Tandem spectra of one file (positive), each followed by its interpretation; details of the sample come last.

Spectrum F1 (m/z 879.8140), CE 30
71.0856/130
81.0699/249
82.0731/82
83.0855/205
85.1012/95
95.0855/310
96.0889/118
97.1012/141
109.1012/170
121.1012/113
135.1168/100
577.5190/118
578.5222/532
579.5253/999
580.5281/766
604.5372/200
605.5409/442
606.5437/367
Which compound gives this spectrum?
Fragments with one fitting formula: 135.1168 C10H15+, 121.1012 C9H13+, 109.1012 C8H13+, 97.1012 C7H13+, 95.0855 C7H11+, 83.0855 C6H11+, 81.0699 C6H9+, 71.0856 C5H11+. Retention time: 642 s.

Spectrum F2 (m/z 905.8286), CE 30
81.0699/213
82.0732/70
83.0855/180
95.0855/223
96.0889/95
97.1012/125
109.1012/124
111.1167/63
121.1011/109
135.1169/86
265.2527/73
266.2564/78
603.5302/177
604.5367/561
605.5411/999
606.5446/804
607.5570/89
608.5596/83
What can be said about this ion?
Tentative composition C56H109N2O6+. Another ion of the same compound would help confirm this. Confidence 0.78. Retention time: 646 s.

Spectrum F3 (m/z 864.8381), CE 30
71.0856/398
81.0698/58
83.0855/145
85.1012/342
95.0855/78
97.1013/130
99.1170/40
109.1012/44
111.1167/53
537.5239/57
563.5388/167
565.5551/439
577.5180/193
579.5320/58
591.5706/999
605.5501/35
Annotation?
Fragments: 591.5706 C39H75O3+, 565.5551 C37H73O3+, 71.0856 C5H11+. Tentative composition C55H110NO5+. Retention time: 696 s.

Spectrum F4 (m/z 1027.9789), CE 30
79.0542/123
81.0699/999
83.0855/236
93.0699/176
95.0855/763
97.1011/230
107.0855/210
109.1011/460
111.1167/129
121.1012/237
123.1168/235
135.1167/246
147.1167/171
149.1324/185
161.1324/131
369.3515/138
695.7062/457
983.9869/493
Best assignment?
Fragments with one fitting formula: 135.1167 C10H15+, 123.1168 C9H15+, 121.1012 C9H13+, 109.1011 C8H13+, 97.1011 C7H13+, 95.0855 C7H11+, 83.0855 C6H11+, 81.0699 C6H9+. Retention time: 741 s.

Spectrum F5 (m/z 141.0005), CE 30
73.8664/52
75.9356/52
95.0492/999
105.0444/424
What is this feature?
Ion formula C6H5O2S+; adduct and structure open. A better scan would help confirm this. Some main peaks are unassigned, so the spectrum may be mixed. Retention time: 777 s.

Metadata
Species: Homo sapiens
Mass spectrometer: Thermo Q Exactive HF hybrid Orbitrap
Treatment: fatty acid supplementation
Time: 6 days
Method: reversed phase C18, positive mode
Mass range: lowmz
Material: iPSC-derived cardiomyocytes
Genotype: HADHA mutant
Project: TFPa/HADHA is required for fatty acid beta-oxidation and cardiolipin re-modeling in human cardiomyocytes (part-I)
